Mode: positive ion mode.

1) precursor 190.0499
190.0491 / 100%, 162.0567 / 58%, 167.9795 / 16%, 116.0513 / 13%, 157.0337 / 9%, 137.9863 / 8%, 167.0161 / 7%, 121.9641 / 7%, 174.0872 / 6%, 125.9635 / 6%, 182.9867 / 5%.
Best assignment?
The ion is C10H8NO3+. A better scan would help confirm this. It comes off at 1.9 min.

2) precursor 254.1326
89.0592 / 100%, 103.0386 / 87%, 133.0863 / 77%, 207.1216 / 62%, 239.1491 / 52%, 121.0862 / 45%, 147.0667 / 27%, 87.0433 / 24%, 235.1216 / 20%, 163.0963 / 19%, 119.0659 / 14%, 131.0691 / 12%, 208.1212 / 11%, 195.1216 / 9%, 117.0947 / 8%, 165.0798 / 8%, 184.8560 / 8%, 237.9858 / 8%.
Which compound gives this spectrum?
Fragments with one fitting formula: 103.0386 C4H7O3+, 89.0592 C4H9O2+, 87.0433 C4H7O2+. Often a marker: 89.0592 (polyethylene glycol unit); isomers are possible. It comes off at 1.8 min.

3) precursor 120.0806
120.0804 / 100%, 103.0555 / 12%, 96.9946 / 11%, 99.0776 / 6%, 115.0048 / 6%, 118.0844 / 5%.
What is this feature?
The ion is C8H10N+. It comes off at 0.7 min.

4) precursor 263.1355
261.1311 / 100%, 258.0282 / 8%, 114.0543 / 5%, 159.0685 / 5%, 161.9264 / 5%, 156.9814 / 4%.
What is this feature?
Ion formula probably C12H20N2NaO3+. This ion alone may not settle the call. It comes off at 1.9 min.

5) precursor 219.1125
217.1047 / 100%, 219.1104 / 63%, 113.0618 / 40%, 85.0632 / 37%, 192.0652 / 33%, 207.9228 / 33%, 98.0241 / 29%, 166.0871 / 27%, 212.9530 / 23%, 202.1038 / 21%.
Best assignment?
Ion formula probably C12H15N2O2+. It comes off at 1.0 min.

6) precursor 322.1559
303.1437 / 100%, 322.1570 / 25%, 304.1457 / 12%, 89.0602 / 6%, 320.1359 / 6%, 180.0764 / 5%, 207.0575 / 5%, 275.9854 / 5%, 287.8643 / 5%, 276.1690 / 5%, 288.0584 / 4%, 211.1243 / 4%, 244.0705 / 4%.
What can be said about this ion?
Ion formula probably C19H20N3O2+. A better scan would help confirm this. It comes off at 2.0 min.

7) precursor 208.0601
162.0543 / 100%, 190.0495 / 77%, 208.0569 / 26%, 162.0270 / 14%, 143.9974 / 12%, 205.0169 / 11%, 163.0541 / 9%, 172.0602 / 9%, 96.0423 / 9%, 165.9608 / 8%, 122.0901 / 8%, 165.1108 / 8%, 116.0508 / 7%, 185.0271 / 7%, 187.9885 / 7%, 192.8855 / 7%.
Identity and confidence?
The ion is C10H10NO4+. A better scan would help confirm this. It comes off at 2.1 min.
Ranked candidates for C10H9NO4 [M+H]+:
2-methyl-5,6-dioxo-1,3-dihydroindole-2-carboxylic acid, CC1(C(=O)O)CC2=CC(=O)C(=O)C=C2N1: 0.09
JS-1, O=C(O)C1Cc2cc(O)c(O)cc2C=N1: 0.04
2-hydroxy-2-(2-oxo-1,3-dihydroindol-7-yl)acetic acid, O=C1Cc2cccc(C(O)C(=O)O)c2N1: 0.03
2-(2,4-dihydroxy-1H-indol-3-yl)acetic acid, O=C(O)Cc1c(O)[nH]c2cccc(O)c12: 0.03
other: 0.81
Peak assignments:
m/z 190.0495 C10H8NO3+ (loss of H2O)
m/z 162.0543 C9H8NO2+ (loss of CH2O2)

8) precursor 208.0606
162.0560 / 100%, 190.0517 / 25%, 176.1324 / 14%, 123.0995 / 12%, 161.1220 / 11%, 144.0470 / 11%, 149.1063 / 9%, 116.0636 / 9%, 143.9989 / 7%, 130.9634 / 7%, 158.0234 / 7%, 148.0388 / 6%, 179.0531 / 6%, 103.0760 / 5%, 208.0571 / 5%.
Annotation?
Likely formula C10H9NO4 ([M+H]+, ion C10H10NO4+). A better scan would help confirm this. It comes off at 2.1 min.
Peak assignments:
m/z 162.0560 C9H8NO2+ (loss of CH2O2)
m/z 148.0388 C8H6NO2+ (loss of C2H4O2)

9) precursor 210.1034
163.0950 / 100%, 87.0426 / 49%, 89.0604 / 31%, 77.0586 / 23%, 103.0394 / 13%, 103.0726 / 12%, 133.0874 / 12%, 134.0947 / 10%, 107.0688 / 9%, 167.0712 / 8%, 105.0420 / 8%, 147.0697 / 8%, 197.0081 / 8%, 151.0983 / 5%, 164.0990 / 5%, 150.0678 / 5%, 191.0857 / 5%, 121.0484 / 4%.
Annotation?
Unknown. It comes off at 0.9 min.

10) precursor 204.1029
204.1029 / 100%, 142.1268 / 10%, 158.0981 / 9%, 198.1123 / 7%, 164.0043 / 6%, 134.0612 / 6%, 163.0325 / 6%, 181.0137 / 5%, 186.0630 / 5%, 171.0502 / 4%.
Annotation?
Ion formula probably C12H14NO2+. A better scan would help confirm this. It comes off at 0.6 min.

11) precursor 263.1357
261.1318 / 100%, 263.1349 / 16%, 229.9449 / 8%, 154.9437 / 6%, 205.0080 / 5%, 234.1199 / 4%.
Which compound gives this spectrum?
Ion formula probably C12H20N2NaO3+. This ion alone may not settle the call. It comes off at 1.8 min.

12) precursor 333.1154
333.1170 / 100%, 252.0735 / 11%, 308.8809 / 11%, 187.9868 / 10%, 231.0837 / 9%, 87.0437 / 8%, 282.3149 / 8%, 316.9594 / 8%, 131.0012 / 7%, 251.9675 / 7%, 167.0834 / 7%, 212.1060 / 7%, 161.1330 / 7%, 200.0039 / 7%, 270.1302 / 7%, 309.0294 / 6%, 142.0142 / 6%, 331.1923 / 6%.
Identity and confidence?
Ion formula probably C12H22NaO9+. A better scan would help confirm this. It comes off at 2.1 min.

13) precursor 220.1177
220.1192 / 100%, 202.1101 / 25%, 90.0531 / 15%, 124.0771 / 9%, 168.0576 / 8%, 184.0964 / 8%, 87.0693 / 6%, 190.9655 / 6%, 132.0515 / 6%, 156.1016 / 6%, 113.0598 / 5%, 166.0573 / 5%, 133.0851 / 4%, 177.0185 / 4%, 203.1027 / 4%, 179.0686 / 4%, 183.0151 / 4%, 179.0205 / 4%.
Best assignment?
Likely formula C9H17NO5 ([M+H]+, ion C9H18NO5+). It comes off at 1.0 min.

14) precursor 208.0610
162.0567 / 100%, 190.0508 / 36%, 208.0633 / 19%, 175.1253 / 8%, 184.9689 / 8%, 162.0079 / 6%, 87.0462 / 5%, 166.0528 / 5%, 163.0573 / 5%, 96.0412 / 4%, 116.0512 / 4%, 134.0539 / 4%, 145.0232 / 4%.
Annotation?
The ion is C10H10NO4+. A better scan would help confirm this. It comes off at 2.1 min.

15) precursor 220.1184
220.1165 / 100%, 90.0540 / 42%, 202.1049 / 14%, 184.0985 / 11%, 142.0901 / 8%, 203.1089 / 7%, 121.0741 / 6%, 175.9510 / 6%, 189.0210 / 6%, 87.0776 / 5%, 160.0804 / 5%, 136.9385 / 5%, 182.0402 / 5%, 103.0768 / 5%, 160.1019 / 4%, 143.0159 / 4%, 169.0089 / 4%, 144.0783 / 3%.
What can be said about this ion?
Likely formula C9H17NO5 ([M+H]+, ion C9H18NO5+). It comes off at 0.9 min.

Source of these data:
Organism or sample type: Homo sapiens
Instrument: maXis
Study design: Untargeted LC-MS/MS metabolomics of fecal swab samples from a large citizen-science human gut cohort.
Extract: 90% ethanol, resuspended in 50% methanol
Material: feces
Clinical group: unhealthy (not otherwise specified)
Data set: AmericanGut3K dataset
